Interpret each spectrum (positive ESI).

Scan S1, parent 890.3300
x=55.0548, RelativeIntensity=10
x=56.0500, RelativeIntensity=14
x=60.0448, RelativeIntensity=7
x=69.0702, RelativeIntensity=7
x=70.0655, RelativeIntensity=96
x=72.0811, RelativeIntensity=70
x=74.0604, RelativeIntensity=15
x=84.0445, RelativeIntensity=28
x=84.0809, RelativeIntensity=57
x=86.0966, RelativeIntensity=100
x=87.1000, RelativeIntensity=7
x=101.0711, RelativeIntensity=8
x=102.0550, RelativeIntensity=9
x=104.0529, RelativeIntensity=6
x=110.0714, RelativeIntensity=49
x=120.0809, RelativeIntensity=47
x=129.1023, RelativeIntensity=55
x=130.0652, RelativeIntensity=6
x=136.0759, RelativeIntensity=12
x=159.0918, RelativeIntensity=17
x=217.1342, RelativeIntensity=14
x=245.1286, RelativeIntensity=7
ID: Low-mass fragments fit 129.1023 C6H13N2O+, 86.0966 C5H12N+, 84.0809 C5H10N+, 72.0811 C4H10N+, 70.0655 C4H8N+. Commonly read as 86.0966 (leucine or isoleucine immonium), 84.0809 (lysine or pipecolate immonium), 70.0655 (proline immonium), though other structures fit. RT = 4.4 min

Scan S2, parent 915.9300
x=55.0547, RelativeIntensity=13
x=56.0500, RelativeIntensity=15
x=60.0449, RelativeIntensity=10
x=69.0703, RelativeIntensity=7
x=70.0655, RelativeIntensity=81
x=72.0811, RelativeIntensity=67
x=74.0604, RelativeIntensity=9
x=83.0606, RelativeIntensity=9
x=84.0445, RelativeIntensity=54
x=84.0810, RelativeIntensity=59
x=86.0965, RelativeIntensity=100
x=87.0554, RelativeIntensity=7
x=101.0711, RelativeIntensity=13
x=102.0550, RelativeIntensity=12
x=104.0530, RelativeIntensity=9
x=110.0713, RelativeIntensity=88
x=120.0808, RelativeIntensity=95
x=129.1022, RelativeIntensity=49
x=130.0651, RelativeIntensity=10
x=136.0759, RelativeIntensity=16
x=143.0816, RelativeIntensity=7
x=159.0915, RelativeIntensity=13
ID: Low-mass fragments fit 120.0808 C8H10N+, 110.0713 C5H8N3+, 86.0965 C5H12N+, 72.0811 C4H10N+, 70.0655 C4H8N+. Commonly read as 120.0808 (phenylalanine immonium), 110.0713 (histidine immonium), 86.0965 (leucine or isoleucine immonium), though other structures fit. RT = 4.5 min

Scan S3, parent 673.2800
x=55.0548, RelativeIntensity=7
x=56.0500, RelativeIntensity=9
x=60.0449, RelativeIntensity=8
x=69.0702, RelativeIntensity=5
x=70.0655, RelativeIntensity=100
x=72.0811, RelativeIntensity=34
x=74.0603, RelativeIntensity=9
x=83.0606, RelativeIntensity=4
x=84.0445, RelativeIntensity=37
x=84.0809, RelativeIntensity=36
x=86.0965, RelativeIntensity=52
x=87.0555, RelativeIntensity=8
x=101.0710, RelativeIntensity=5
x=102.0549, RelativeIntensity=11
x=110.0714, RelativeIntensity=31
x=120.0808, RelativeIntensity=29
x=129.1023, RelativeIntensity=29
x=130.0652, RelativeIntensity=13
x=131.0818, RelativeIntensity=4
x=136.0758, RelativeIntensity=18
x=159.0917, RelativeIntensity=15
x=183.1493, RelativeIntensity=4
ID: Low-mass fragments fit 86.0965 C5H12N+, 84.0809 C5H10N+, 84.0445 C4H6NO+, 72.0811 C4H10N+, 70.0655 C4H8N+. Commonly read as 86.0965 (leucine or isoleucine immonium), 84.0809 (lysine or pipecolate immonium), 84.0445 (glutamate or glutamine fragment), though other structures fit. RT = 4.5 min

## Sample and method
Organism: Mus musculus
Acquired on: Q Exactive
Preparation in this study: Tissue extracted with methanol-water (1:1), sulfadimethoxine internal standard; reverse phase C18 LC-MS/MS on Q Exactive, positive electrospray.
This injection: extract: methanol-water (1:1); material: liver; method: reverse phase C18, positive ESI, Q Exactive
Dataset: ABX 3D Mouse Plates 1-16
Accession: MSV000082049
